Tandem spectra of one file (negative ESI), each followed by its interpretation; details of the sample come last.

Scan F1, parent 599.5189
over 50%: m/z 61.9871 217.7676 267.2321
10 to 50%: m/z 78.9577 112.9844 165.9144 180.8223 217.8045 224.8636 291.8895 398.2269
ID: Likely inorganic or metal-containing ion. Confidence 0.65. The spectrum may be mixed. Observed at 9.8 min. CE 40.

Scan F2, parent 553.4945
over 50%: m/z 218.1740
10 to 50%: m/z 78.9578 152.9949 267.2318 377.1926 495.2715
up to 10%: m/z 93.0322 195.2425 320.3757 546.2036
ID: Formula candidates: C33H65N2O4- 0.45. Observed at 9.7 min. CE 40.

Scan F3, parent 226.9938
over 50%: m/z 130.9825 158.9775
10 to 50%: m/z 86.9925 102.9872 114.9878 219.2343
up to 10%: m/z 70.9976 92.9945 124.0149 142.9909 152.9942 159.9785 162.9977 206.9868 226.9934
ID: Ion formula probably C5H2F7O2-. The call may need more than this one scan. Some main peaks are unassigned, so the spectrum may be mixed. The spectrum may be mixed. Observed at 9.9 min. CE 40.

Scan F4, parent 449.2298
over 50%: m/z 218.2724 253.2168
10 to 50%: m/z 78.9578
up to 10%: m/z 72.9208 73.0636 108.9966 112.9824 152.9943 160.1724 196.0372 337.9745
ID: Ion formula C21H38O8P-; adduct and structure open. Likely class: Glycerophospholipids. A better scan would help confirm this. Confidence 0.94. The spectrum may be mixed. Observed at 9.6 min. CE 40.
Assigned peaks: 253.2168 C16H29O2- | 152.9943 C3H6O5P- | 78.9578 O3P- | 73.0636 C4H9O-

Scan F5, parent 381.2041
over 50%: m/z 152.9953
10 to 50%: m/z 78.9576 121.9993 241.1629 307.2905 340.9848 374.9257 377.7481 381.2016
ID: Probably LPA 14:0, C17H35O7P, as [M-H]-. Confidence 0.70. The spectrum may be mixed. Observed at 9.8 min. CE 40.
Assigned peaks: 381.2016 precursor | 152.9953 C3H6O5P- | 78.9576 O3P-

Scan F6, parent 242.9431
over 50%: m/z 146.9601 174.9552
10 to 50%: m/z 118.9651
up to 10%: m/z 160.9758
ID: Formula candidates: C4H5O8P2- 0.17. Observed at 9.7 min. CE 40.

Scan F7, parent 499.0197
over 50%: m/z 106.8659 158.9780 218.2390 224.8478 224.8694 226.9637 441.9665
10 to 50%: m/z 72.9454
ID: Likely inorganic or metal-containing ion. Confidence 0.65. The spectrum may be mixed. Observed at 9.8 min. CE 40.

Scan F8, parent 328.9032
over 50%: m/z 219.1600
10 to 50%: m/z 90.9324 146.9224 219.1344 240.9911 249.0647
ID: Likely inorganic or metal-containing ion. A better scan would help confirm this. Confidence 0.78. The spectrum may be mixed. Observed at 9.7 min. CE 40.

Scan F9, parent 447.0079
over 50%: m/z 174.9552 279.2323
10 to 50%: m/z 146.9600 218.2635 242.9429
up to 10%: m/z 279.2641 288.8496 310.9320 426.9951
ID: Likely inorganic or metal-containing ion. Confidence 0.80. The spectrum may be mixed. Observed at 9.8 min. CE 40.

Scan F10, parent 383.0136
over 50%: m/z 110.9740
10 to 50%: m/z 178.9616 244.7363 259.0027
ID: Likely inorganic or metal-containing ion. Confidence 0.65. The spectrum may be mixed. Observed at 9.9 min. CE 40.

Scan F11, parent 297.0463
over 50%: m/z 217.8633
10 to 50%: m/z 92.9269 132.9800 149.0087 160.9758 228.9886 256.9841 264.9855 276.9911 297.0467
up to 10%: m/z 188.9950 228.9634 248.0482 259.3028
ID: Likely inorganic or metal-containing ion. Confidence 0.65. The spectrum may be mixed. Observed at 9.9 min. CE 40.

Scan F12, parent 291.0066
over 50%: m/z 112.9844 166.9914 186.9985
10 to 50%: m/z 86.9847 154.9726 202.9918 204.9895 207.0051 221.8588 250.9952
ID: Formula candidates: C10H6F3N2O3S- 0.61. Under C10H6F3N2O3S-: assigned ions: 250.9952 C9H6F3O3S-, 207.0051 C6H5F2N2O2S-. Observed at 10.0 min. CE 40.

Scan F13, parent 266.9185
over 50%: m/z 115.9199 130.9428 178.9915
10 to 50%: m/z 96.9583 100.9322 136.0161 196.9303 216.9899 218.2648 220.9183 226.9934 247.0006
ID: Likely metal adduct ion. Confidence 0.61. The spectrum may be mixed. Observed at 9.6 min. CE 40.

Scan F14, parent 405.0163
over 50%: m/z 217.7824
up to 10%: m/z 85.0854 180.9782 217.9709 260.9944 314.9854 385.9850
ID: Likely inorganic or metal-containing ion. Confidence 0.65. Observed at 9.6 min. CE 40.

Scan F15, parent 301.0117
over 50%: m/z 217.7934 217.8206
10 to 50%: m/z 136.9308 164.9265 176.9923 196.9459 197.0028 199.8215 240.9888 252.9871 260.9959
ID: Likely inorganic or metal-containing ion. Confidence 0.65. The spectrum may be mixed. Observed at 9.8 min. CE 40.

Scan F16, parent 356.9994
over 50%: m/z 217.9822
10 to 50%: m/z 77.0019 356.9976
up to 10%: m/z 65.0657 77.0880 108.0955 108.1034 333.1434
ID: Formula candidates: C14H15BrClN2O2- 0.22; C15H14ClO4S2- 0.11. Observed at 9.7 min. CE 40.

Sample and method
Source: Edwardsiella tarda
Mass spectrometer: Agilent 6470A
Sample: time: 5 h; strain: ATCC 15947; treatment: exogenous L-arginine; medium: M9 minimal medium; material: Bacterial cells; chromatography: Normal phase; Agilent ZORBAX Eclipse Plus C18 (100 x 2.1 mm, 3.5 µm)
Dataset: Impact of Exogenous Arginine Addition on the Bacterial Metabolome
